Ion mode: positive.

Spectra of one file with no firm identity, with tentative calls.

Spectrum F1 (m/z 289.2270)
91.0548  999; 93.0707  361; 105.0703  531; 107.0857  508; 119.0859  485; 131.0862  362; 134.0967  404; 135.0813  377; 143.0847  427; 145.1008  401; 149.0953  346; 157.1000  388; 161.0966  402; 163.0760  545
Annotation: Small ions: 107.0857 C8H11+, 105.0703 C8H9+, 91.0548 C7H7+. Often a marker: 91.0548 (benzyl or tropylium); isomers are possible.

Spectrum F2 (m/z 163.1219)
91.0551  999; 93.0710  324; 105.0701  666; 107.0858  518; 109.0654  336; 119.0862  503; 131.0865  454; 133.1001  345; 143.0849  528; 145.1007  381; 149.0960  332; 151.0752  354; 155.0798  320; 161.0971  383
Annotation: Small ions: 107.0858 C8H11+, 105.0701 C8H9+, 91.0551 C7H7+. Often a marker: 91.0551 (benzyl or tropylium); isomers are possible.

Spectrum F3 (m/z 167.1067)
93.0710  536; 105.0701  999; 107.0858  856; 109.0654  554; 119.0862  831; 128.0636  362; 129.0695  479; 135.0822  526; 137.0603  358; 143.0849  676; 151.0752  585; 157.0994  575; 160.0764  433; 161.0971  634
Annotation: Ion C10H15O2+, likely [M+H]+ of C10H14O2; structure open.
Candidates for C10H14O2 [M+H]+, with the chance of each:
- C=C(C)C1CC(=O)C2(C)OC2C1 (0.19)
- 9,9-dimethyl-3,5-dioxatetracyclo[6.1.1.02,4.02,6]decane, CC1(C)C2CC3OC4OC34C1C2 (0.04)
- 1,4-Epidioxy-p-mentha-2,8-diene, C=C(C)C12C=CC(C)(CC1)OO2 (0.04)
- other (0.73)

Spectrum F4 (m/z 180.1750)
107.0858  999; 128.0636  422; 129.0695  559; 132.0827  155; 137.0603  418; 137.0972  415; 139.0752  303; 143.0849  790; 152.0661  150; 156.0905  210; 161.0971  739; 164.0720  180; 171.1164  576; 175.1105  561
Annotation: The ion is C12H22N+. Much of the strong signal is not assigned to this ion.

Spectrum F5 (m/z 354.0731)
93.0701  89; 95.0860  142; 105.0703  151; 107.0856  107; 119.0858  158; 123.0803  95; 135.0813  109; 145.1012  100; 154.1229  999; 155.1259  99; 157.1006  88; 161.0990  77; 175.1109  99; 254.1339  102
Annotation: Tentative formulas, best first: C15H17FN3O2S2+ (91% of fragment height); C18H16N3OS2+ (83% of fragment height). If right, neutral C15H16FN3O2S2, [M+H]+. Small ions: 119.0858 C9H11+, 105.0703 C8H9+, 95.0860 C7H11+.

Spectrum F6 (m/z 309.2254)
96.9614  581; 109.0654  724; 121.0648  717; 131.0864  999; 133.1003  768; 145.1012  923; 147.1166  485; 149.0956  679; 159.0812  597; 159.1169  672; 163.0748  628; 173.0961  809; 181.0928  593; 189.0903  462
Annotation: Small ions: 147.1166 C11H15+, 109.0654 C7H9O+.

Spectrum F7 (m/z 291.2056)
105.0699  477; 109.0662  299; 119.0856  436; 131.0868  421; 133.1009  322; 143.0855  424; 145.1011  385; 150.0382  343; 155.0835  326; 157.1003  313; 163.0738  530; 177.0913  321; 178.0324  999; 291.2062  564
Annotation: Small ions: 143.0855 C11H11+, 119.0856 C9H11+, 105.0699 C8H9+.

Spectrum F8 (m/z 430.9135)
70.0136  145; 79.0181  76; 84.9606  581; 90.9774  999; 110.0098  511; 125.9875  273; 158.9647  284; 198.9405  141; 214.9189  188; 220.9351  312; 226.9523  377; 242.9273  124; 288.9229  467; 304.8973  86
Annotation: Reads as inorganic or metal-containing ion.

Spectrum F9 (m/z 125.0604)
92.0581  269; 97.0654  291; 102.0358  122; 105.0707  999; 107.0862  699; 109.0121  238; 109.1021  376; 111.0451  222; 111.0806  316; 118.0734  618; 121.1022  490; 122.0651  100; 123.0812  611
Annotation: Neutral losses: CO to 97.0654. Small ions: 111.0451 C6H7O2+, 97.0654 C6H9O+.

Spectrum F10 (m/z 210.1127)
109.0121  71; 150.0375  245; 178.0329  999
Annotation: Best ion formula, uncertain: C11H16NO3+. Much of the strong signal is not assigned to this ion.

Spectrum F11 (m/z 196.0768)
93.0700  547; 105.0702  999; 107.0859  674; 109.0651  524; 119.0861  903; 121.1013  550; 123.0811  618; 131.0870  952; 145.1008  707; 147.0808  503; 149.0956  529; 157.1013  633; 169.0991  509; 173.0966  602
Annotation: Small ions: 121.1013 C9H13+, 119.0861 C9H11+.

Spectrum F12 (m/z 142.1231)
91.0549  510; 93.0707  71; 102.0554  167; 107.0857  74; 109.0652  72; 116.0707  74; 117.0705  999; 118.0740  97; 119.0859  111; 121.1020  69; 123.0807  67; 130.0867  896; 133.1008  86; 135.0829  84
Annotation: Best ion formula, uncertain: C8H16NO+. Much of the strong signal is not assigned to this ion.

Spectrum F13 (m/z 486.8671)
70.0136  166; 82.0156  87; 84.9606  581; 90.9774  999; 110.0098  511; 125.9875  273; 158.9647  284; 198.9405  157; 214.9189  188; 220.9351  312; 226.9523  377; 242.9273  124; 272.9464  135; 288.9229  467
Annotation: Reads as inorganic or metal-containing ion.

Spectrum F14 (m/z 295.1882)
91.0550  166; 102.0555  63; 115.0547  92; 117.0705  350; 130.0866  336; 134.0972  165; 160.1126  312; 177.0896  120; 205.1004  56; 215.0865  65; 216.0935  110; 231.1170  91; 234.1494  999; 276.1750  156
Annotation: Small ions: 160.1126 C11H14N+, 134.0972 C9H12N+, 91.0550 C7H7+. Often a marker: 91.0550 (benzyl or tropylium); isomers are possible.

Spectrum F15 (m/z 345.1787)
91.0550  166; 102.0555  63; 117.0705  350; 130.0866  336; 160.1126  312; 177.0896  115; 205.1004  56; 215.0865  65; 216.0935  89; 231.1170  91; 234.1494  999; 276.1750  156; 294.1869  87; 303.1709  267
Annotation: Small ions: 160.1126 C11H14N+, 117.0705 C9H9+, 91.0550 C7H7+. Often a marker: 91.0550 (benzyl or tropylium); isomers are possible.
